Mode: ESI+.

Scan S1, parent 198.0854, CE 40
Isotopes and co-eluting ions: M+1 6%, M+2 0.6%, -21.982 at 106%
TALL, >25%:
138.0530 [C5H9NNaO2+ loss of CH4N2O], 153.0633 [C5H10N2NaO2+ loss of CH3NO], 181.0587 [C6H10N2NaO3+ loss of NH3], 198.0853 [precursor]
MEDIUM, 5-25%:
95.0610 [C5H7N2+ loss of CH6NNaO3], 110.0716 [C5H8N3+ loss of CH5NaO3], 139.0866, 155.0796 [C5H12N2NaO2+ loss of HNCO]
SHORT, <5%:
69.0458 [C3H5N2+ loss of C3H8NNaO3], 109.0762, 123.0557, 137.0685, 138.0786, 152.0376, 152.0819, 154.0665, 156.0766 [C6H10N3O2+ loss of H3NaO], 180.0741 [C6H11N3NaO2+ loss of H2O]
-> Likely Citrulline, NC(=O)NCCCC(N)C(=O)O (C6H13N3O3, [M+Na]+). Confidence 0.86. RT = 47 s.
Possible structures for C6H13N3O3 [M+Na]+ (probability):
Citrulline, NC(=O)NCCCC(N)C(=O)O, p=0.86
something else, p=0.14

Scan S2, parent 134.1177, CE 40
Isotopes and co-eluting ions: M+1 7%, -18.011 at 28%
TALL, >25%:
102.0916 [C5H12NO+ loss of CH4O], 134.1176 [precursor]
MEDIUM, 5-25%:
58.0659 [C3H8N+ loss of C3H8O2], 59.0738, 88.0222, 88.0764 [C4H10NO+ loss of C2H6O]
SHORT, <5%:
60.0816 [C3H10N+ loss of C3H6O2], 70.0658, 74.0244, 75.0449, 88.0398, 92.0595, 103.0951, 110.0720, 123.0797
-> Ion formula probably C6H16NO2+. Confidence 0.74. RT = 50 s

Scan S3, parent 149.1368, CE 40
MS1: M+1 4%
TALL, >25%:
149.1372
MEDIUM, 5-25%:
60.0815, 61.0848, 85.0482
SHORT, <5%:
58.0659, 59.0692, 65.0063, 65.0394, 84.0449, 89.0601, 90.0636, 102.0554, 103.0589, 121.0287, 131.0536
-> Composition C7H18NO2+; not identified further. What was isolated is the M+1 isotope of that ion. RT = 47 s

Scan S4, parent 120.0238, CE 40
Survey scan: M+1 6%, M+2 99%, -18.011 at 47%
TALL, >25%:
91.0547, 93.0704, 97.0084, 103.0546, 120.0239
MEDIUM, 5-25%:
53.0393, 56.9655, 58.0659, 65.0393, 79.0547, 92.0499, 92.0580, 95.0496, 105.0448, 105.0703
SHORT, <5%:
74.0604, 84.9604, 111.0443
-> Formula: undetermined. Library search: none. RT = 32 s

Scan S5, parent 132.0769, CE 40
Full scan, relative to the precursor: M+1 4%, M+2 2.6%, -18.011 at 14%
TALL, >25%:
90.0556 [C3H8NO2+ loss of CH2N2], 132.0768 [precursor]
MEDIUM, 5-25%:
58.0658 [C3H8N+ loss of CH2N2O2], 59.0737, 87.0558 [C3H7N2O+ loss of CH3NO]
SHORT, <5%:
61.0112, 86.0604, 87.0269, 114.0664
-> Likely Creatine, CN(CC(=O)O)C(=N)N (C4H9N3O2, [M+H]+). Class: Carboxylic acids and derivatives. Confidence 0.83. RT = 52 s.
Possible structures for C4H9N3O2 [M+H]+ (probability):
Creatine, CN(CC(=O)O)C(=N)N, p=0.83
something else, p=0.17

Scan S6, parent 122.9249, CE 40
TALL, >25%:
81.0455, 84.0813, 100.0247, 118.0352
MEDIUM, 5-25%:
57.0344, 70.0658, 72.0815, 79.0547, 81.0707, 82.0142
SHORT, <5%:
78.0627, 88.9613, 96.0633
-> Formula: undetermined. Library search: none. The spectrum may be mixed. RT = 44 s

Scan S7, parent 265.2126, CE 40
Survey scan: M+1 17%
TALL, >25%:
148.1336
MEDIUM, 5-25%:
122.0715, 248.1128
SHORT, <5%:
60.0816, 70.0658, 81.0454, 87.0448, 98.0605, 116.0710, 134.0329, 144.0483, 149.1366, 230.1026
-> Low-mass fragments fit 148.1336 C7H18NO2+. Ranked ion formulas (unconfirmed): C12H29N2O4+ (66% of fragment height). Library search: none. RT = 49 s

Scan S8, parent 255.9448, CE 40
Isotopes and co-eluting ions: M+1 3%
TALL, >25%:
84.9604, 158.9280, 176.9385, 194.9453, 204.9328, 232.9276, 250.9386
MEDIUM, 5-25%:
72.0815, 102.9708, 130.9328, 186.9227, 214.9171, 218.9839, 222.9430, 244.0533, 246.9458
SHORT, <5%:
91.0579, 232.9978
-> Likely inorganic or metal-containing ion. Confidence 0.80. RT = 40 s

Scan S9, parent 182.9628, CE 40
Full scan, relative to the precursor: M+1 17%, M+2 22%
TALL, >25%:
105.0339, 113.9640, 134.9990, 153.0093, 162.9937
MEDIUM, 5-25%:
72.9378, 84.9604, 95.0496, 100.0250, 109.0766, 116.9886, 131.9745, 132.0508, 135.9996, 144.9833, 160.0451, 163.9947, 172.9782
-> Formula: undetermined. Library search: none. RT = 40 s

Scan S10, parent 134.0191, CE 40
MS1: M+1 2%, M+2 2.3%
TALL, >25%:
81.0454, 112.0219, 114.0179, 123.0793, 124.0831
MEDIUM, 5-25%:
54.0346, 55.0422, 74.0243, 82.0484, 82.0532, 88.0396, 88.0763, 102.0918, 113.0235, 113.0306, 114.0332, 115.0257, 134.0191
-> Formula: undetermined. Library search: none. RT = 45 s

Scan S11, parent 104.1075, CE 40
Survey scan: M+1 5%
TALL, >25%:
58.0659 [C3H8N+ loss of C2H6O], 60.0816 [C3H10N+ loss of C2H4O], 104.1076 [precursor]
SHORT, <5%:
69.0341, 87.0448
-> Tentatively Choline, C[N+](C)(C)CCO or a related isomer (C5H14NO, [M]+). Confidence 0.62. RT = 49 s.
Possible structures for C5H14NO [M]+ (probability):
Choline, C[N+](C)(C)CCO, p=0.46
something else, p=0.54

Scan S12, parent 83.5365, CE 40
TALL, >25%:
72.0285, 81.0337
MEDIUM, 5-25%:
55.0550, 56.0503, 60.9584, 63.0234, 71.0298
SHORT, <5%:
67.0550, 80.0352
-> Formula: undetermined. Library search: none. The spectrum may be mixed. RT = 34 s

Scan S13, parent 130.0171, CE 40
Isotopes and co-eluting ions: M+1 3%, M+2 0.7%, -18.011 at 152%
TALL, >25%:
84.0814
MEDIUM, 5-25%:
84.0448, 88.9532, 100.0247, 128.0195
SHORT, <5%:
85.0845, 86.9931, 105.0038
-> Formula: undetermined. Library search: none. RT = 41 s

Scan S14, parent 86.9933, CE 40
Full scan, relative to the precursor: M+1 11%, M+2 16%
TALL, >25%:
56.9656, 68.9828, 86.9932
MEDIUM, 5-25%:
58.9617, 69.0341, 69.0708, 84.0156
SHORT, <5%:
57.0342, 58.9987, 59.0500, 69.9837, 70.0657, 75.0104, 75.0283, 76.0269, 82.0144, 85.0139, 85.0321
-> Precursor loses H2O to 68.9828, C2H4 to 58.9617. Formula: undetermined. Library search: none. RT = 37 s

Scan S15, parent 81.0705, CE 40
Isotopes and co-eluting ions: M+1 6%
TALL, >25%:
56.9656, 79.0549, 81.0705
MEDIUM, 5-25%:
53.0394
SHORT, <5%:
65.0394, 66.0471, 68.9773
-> Precursor loses C2H4 to 53.0394. Low-mass fragments fit 79.0549 C6H7+, 53.0394 C4H5+. Formula: undetermined. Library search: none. RT = 14 s

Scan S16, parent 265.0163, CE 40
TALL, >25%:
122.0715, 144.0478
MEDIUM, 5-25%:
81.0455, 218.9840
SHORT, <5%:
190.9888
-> Formula: undetermined. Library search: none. The spectrum may be mixed. RT = 43 s

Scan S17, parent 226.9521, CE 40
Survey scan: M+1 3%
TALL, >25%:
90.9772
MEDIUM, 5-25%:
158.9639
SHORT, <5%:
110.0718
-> Reads as salt cluster ion (C3HO4F3Na3+). Confidence 0.97. RT = 43 s

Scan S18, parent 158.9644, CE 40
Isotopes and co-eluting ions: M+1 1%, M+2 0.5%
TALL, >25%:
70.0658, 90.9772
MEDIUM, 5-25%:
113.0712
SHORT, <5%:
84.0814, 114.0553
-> Formula: undetermined. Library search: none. RT = 44 s

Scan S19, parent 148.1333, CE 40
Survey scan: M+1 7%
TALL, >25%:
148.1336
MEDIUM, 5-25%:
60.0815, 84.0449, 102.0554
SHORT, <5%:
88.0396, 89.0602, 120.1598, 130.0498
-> Composition C7H18NO2+; not identified further. RT = 51 s

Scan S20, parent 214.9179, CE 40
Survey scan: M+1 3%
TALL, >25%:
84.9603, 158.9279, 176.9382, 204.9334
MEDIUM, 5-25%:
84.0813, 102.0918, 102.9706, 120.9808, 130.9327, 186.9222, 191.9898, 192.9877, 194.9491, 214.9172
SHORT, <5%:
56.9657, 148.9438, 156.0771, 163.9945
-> Likely inorganic or metal-containing ion. Confidence 0.80. RT = 40 s

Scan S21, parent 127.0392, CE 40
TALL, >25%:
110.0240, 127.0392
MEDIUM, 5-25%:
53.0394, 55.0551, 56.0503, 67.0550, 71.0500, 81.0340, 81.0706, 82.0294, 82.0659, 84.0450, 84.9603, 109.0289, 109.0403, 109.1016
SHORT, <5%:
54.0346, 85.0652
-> Composition C6H7O3+; not identified further. The spectrum may be mixed. RT = 13 s

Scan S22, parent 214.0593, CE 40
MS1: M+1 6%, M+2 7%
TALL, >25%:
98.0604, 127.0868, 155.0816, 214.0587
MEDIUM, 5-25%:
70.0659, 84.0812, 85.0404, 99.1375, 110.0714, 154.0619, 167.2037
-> Composition C6H13KN3O3+; not identified further. This ion alone may not settle the call. RT = 47 s

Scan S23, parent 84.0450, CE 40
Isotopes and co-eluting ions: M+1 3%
TALL, >25%:
56.0504 [C3H6N+ loss of CO], 84.0451 [precursor]
MEDIUM, 5-25%:
72.0287
SHORT, <5%:
81.0338
-> C4H6NO+; most likely C4H5NO as [M+H]+. No structure assigned. Confidence 0.84. RT = 48 s

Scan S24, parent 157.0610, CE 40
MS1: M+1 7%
TALL, >25%:
111.0555 [C5H7N2O+ loss of CH2O2], 157.0609 [precursor]
MEDIUM, 5-25%:
82.0533, 83.0612 [C4H7N2+ loss of C2H2O3], 95.0609 [C5H7N2+ loss of CH2O3], 109.0766, 139.0865
SHORT, <5%:
139.0506
-> Likely O=C(O)C(O)Cc1c[nH]cn1 (C6H8N2O3, [M+H]+). Confidence 0.79. RT = 48 s.
Possible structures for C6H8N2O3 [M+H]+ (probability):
O=C(O)C(O)Cc1c[nH]cn1, p=0.79
something else, p=0.21

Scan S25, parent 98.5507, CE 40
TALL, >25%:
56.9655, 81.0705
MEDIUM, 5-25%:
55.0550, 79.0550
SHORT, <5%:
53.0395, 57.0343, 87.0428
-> Formula: undetermined. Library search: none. The spectrum may be mixed. RT = 39 s

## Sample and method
Sample origin: Mus musculus
Acquired on: ABI Sciex 5600 TripleTOF
Sample: material: Feces; treatment: ovariectomy plus saline injection; sample source: feces; chromatography: Reversed phase; ACQUITY UPLC BEH C18 (100 x 2.1mm,1.7um)
Study: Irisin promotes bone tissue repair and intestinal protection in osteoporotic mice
